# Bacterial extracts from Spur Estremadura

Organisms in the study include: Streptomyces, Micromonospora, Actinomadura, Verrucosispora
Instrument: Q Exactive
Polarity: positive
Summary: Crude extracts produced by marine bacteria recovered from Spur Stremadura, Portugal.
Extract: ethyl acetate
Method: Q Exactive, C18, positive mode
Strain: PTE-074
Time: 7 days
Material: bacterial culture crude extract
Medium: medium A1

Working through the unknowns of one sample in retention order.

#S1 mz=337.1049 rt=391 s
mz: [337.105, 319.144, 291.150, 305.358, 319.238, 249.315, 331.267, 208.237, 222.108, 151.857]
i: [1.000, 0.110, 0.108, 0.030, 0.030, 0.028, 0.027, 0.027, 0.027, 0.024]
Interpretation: Composition C18H18NaO5+; not identified further. Another ion of the same compound would help confirm this.

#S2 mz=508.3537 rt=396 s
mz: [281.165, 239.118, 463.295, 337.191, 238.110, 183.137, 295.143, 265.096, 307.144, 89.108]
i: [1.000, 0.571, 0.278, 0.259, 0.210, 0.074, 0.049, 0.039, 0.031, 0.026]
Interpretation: Mass differences fit C2H7N to 463.295. Candidate ion formulas, none certain: C31H46N3O3+ 0.31. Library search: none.

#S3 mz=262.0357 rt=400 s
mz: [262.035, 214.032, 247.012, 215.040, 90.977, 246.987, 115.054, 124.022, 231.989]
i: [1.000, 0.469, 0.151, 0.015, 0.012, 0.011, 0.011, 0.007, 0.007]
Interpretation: Likely formula C13H11NOS2 ([M+H]+, ion C13H12NOS2+). (p = 0.78).
Assigned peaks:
m/z 262.035 precursor
m/z 247.012 C12H9NOS2+•
m/z 214.032 C12H8NOS+
Possible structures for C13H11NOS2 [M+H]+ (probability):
4-(4-methylsulfanylphenyl)sulfanylpyridine-3-carbaldehyde, CSc1ccc(Sc2ccncc2C=O)cc1: 12%
6-methylsulfanyl-10H-phenothiazin-2-ol, CSc1cccc2c1Sc1ccc(O)cc1N2: 6%
none of these: 82%

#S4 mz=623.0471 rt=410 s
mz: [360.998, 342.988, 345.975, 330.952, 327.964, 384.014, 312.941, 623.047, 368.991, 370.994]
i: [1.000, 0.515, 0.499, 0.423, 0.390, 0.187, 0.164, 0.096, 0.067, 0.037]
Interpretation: Reads as inorganic or metal-containing ion. (p = 0.65)

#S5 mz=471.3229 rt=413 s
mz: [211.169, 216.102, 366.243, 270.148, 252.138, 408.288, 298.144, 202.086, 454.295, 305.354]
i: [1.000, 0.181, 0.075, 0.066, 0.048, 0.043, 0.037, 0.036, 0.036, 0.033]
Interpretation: Candidate ion formulas, none certain: C28H43N2O4+ 0.58. If C28H43N2O4+: fragment formulas: 408.288 C27H38NO2+, 366.243 C24H32NO2+, 270.148 C17H20NO2+, 252.138 C17H18NO+, 216.102 C13H14NO2+, 211.169 C13H23O2+. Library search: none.

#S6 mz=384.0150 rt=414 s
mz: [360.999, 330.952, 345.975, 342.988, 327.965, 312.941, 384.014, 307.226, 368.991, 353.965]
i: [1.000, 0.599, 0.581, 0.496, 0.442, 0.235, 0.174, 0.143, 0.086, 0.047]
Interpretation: Reads as inorganic or metal-containing ion. (p = 0.80)

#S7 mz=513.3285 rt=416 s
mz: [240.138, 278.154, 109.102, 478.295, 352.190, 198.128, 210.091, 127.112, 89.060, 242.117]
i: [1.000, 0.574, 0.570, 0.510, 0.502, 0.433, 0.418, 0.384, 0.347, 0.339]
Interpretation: Low-mass fragments fit 127.112 C8H15O+, 109.102 C8H13+, 89.060 C4H9O2+. No formula scored well. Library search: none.

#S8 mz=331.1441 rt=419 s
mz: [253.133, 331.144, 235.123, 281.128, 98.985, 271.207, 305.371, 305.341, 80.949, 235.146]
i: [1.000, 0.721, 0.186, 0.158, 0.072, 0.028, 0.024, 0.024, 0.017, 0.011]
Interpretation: Candidate ion formulas, none certain: C21H19N2O2+ 0.74. The first would be C21H18N2O2 as [M+H]+. If C21H19N2O2+: peaks explained: 281.128 C17H17N2O2+, 235.123 C16H15N2+. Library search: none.
